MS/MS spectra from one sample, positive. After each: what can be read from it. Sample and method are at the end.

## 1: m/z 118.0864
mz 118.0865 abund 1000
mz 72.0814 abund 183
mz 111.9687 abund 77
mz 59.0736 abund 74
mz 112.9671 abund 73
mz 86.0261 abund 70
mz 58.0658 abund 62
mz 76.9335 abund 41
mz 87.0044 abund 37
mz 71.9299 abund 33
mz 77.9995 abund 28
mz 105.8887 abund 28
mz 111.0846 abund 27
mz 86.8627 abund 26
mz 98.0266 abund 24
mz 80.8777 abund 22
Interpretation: The ion is C5H12NO2+. Eluted at 23.8 min.

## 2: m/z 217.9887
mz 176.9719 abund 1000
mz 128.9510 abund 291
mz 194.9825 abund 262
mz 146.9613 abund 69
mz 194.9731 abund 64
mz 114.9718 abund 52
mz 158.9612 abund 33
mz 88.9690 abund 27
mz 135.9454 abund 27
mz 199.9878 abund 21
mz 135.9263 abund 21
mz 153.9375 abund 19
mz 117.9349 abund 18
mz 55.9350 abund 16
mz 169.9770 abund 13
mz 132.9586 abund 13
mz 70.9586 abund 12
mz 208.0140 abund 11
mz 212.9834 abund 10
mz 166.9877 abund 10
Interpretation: Reads as inorganic or metal-containing ion. Eluted at 23.9 min.

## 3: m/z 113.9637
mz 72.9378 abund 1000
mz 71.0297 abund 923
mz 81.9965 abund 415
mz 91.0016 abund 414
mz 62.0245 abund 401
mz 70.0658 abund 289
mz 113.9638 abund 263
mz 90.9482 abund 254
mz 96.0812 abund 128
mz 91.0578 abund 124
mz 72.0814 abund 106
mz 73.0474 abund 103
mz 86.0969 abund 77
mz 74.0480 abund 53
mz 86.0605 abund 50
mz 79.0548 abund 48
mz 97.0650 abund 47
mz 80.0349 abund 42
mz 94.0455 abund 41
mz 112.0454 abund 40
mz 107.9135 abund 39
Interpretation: Likely iron adduct ion: FeC2H4NO+. A better scan would help confirm this. Eluted at 23.9 min.

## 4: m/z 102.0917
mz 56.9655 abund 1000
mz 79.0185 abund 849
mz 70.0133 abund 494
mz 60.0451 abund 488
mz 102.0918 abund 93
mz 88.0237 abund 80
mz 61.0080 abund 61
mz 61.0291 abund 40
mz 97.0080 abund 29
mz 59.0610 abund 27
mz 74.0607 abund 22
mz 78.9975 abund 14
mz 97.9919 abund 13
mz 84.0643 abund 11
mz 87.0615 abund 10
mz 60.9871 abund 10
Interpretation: Tentative composition C5H12NO+. May be an in-source fragment. Some main peaks are unassigned, so the spectrum may be mixed. Eluted at 23.9 min.

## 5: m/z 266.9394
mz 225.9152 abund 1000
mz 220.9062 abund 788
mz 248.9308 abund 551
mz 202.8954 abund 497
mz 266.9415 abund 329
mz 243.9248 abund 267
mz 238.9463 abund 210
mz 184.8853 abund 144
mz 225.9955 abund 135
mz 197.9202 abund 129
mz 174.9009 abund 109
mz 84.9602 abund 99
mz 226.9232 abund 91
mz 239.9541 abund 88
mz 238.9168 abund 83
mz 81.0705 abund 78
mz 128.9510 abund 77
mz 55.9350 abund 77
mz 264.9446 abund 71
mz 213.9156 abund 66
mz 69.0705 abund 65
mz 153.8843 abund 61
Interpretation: Reads as inorganic or metal-containing ion. Eluted at 24.0 min.

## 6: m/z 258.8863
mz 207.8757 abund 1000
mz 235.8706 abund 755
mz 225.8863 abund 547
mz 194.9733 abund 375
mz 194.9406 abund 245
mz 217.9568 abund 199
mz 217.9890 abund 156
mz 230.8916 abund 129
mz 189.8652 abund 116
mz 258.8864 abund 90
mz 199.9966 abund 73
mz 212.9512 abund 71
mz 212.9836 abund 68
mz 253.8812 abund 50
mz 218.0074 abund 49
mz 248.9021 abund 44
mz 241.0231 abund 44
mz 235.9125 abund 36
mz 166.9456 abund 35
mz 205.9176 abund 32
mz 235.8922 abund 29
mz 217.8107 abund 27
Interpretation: Likely iron adduct ion: Fe2C4H5NO5+. Eluted at 24.0 min.

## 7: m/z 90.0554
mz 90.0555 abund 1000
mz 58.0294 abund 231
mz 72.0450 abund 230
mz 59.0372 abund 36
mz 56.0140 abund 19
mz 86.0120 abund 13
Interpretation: Likely formula C3H7NO2 ([M+H]+, ion C3H8NO2+). Eluted at 24.0 min.
Chance of each structure for C3H7NO2 [M+H]+: Alanine, CC(N)C(=O)O (0.22) | methoxyacetamide, COCC(N)=O (0.03) | 2-aminocyclopropane-1,1-diol, NC1CC1(O)O (0.03) | not listed (0.72)
Annotated peaks: 56.0140 C2H2NO+ | 58.0294 C2H4NO+ | 72.0450 C3H6NO+ | 90.0555 precursor

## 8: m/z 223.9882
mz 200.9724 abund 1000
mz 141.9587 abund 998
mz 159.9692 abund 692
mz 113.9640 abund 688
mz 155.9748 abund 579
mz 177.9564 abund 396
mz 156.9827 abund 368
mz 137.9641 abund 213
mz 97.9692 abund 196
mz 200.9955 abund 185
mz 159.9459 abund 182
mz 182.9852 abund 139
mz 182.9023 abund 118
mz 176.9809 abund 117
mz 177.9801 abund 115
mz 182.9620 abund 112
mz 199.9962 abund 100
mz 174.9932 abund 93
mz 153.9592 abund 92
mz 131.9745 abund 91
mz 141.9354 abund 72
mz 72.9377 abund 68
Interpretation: Reads as inorganic or metal-containing ion. Eluted at 24.0 min.

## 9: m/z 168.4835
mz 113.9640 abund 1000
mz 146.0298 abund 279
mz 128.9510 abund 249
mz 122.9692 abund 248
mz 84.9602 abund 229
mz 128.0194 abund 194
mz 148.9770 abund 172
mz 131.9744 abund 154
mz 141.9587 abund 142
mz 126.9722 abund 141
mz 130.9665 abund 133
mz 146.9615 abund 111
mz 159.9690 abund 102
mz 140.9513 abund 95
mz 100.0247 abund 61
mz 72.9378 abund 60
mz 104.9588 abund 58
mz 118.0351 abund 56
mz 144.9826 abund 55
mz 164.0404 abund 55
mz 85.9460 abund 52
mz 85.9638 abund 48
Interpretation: Reads as inorganic or metal-containing ion. Eluted at 24.1 min.

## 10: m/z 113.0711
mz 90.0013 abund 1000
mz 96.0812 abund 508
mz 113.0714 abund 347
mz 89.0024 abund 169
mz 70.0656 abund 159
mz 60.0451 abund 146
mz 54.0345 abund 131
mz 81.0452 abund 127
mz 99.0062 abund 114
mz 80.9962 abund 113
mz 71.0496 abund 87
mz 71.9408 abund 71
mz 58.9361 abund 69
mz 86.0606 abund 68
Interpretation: Tentative composition C5H9N2O+. This spectrum alone may not be enough to confirm it. Some main peaks are unassigned, so the spectrum may be mixed. Eluted at 24.2 min.

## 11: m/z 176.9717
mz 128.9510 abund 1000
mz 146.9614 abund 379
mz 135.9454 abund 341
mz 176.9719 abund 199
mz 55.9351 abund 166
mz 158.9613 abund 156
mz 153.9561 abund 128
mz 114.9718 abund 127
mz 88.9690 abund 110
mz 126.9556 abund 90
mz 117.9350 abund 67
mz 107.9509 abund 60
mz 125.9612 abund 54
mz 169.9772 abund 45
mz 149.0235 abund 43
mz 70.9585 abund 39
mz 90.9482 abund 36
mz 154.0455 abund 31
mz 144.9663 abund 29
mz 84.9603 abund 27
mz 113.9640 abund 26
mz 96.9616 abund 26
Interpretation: Reads as inorganic or metal-containing ion. Eluted at 24.2 min.

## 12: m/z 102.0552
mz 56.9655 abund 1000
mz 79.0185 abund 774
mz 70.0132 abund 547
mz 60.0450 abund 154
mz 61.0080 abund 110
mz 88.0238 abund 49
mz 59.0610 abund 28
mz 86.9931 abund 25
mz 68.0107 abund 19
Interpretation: Tentative composition C4H8NO2+. Some main peaks are unassigned, so the spectrum may be mixed. Eluted at 24.3 min.

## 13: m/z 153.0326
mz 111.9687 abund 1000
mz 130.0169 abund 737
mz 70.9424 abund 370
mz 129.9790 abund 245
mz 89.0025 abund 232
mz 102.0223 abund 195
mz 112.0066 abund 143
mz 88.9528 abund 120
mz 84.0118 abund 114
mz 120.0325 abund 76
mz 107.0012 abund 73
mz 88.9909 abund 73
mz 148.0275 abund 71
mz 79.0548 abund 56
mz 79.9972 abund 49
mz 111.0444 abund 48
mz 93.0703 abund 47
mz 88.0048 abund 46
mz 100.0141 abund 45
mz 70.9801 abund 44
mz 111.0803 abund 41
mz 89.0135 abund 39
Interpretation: Likely magnesium adduct ion: MgC5H9N2S+. Eluted at 24.3 min.

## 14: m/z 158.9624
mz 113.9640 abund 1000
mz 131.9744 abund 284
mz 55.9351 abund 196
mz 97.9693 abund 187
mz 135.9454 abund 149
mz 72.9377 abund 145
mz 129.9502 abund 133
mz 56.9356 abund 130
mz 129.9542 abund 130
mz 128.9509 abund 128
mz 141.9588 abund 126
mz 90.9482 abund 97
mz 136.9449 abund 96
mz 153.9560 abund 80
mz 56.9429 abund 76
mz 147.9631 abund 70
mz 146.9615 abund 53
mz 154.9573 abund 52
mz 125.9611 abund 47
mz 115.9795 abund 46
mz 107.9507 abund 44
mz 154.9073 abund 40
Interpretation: Reads as inorganic or metal-containing ion. Eluted at 24.6 min.

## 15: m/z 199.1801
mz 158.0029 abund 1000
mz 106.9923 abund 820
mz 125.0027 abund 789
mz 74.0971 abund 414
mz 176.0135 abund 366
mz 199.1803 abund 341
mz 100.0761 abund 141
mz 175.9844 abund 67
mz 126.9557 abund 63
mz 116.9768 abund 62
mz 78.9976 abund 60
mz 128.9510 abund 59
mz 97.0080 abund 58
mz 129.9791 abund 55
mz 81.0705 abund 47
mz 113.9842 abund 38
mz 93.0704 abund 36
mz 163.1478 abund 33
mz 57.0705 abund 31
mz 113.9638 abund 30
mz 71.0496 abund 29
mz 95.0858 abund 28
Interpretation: Tentative composition C11H23N2O+. Some main peaks are unassigned, so the spectrum may be mixed. Eluted at 24.7 min.

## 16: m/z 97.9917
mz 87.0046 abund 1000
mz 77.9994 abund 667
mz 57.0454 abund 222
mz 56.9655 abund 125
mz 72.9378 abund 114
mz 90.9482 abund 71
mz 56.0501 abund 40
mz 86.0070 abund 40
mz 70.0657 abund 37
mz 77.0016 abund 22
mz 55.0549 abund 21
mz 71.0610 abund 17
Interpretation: Likely magnesium adduct ion: MgC2H4NS+. Eluted at 24.7 min.

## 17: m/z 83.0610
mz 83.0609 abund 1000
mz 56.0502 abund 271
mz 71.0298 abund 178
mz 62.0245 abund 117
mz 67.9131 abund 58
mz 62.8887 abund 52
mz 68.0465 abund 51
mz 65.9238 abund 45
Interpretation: Mass differences fit HCN to 56.0502. Low-mass fragments fit 56.0502 C3H6N+. Eluted at 24.7 min.

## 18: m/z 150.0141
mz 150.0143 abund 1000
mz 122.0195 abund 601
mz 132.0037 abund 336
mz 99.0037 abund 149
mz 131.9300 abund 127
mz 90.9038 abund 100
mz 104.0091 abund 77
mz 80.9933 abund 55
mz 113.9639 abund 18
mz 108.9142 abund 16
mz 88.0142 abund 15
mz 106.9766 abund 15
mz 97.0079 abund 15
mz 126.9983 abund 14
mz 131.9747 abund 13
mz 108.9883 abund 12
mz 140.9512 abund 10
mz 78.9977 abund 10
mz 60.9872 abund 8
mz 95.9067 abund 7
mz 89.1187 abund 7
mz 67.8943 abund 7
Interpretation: Mass differences fit H2O to 132.0037, CO to 122.0195, CH2O2 to 104.0091. Eluted at 24.7 min.

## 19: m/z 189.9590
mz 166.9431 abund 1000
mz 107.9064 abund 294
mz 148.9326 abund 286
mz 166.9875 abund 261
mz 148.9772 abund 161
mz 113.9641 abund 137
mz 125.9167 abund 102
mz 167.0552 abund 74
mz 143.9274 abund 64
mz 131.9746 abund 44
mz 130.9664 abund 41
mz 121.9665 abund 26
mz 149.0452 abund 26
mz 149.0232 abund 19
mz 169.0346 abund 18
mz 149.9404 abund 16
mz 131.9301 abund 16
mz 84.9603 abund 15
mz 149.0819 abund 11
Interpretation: Reads as inorganic or metal-containing ion. Eluted at 24.8 min.

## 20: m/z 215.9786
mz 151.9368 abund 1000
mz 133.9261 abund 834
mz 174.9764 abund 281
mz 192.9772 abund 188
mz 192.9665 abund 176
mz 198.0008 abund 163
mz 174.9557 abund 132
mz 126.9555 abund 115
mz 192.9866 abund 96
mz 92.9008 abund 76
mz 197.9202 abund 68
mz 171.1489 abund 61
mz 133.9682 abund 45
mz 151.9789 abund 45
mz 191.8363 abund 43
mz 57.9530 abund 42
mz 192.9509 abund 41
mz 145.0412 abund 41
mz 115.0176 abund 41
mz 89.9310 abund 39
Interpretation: Reads as inorganic or metal-containing ion. Eluted at 24.8 min.

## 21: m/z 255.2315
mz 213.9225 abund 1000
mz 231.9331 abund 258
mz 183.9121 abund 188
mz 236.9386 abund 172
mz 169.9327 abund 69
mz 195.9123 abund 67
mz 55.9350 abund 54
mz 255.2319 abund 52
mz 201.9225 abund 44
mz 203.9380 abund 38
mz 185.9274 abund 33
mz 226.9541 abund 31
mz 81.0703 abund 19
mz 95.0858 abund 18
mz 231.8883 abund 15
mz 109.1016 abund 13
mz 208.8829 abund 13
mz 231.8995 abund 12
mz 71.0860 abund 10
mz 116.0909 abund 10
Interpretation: Tentative composition C16H31O2+. This spectrum alone may not be enough to confirm it. Some main peaks are unassigned, so the spectrum may be mixed. Eluted at 24.8 min.

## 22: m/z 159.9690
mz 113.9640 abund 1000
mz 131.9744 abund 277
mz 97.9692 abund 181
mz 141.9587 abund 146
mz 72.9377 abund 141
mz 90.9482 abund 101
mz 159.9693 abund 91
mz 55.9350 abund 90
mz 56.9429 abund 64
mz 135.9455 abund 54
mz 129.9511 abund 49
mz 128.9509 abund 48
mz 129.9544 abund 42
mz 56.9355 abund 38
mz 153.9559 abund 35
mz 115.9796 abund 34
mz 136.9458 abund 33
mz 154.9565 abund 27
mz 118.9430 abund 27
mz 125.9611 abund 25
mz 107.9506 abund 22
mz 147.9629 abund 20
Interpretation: Reads as inorganic or metal-containing ion. Eluted at 24.8 min.

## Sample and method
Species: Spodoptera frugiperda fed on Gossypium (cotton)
MS platform: Q Exactive
Preparation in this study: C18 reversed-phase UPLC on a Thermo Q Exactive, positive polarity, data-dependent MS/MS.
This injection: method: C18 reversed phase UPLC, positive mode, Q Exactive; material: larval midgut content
Data set: Massive Cotton pos gutcontent faeces
MassIVE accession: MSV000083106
